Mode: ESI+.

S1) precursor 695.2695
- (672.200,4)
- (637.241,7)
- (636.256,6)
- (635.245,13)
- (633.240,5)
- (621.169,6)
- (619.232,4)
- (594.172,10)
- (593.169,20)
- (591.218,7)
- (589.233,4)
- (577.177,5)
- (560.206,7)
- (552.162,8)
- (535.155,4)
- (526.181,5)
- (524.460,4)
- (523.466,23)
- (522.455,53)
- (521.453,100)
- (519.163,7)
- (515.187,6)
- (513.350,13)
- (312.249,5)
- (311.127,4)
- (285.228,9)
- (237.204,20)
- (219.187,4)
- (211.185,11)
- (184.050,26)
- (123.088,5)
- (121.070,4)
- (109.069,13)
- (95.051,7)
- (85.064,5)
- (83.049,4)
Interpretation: Ion formula probably C36H40N4NaO9+. Another ion of the same compound would help confirm this. Some main peaks are unassigned, so the spectrum may be mixed. tR 3.6 min.

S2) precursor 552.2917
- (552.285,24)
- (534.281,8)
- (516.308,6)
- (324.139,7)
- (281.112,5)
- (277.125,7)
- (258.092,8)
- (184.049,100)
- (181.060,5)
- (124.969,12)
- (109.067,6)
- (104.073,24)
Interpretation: Candidate ion formulas, none certain: C29H47NO5PS+ (score 0.17, explains 69%). tR 2.7 min.

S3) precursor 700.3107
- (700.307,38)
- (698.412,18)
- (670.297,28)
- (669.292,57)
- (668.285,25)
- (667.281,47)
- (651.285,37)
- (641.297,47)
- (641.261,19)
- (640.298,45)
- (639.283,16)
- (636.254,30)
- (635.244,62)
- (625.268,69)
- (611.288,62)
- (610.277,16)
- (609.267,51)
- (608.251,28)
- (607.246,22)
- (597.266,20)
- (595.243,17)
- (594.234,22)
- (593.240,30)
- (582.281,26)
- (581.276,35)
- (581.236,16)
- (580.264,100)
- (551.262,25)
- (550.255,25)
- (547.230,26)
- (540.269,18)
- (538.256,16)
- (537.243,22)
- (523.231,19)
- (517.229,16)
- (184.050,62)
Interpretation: Precursor loses C6H10O5 to 538.256. tR 3.9 min.

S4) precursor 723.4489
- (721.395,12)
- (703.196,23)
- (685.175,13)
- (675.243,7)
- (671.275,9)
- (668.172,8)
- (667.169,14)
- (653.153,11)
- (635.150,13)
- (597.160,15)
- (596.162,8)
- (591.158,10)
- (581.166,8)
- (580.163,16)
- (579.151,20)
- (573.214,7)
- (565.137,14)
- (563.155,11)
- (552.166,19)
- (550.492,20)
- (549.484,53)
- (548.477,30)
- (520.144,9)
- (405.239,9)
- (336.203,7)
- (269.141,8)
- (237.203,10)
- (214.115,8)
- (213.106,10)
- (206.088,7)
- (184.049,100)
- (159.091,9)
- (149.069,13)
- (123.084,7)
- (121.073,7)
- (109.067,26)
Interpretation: By mass alone: 159.091 C10H11N2+. tR 3.5 min.

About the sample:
Organism or sample type: Pseudo-nitzschia multistriata
Instrument: impact HD
Study design: and exo-metabolomes of different Pseudo-nitzschia multistriata diatom strains were profiled by LC-MS/MS. Cell pellets (endometabolome) and culture medium extracts (exometabolome) from many strains were analysed, together with medium blanks and QC runs.
Material: cells (endometabolome)
Data set: Pseudo-nitzschia multistriata
Repository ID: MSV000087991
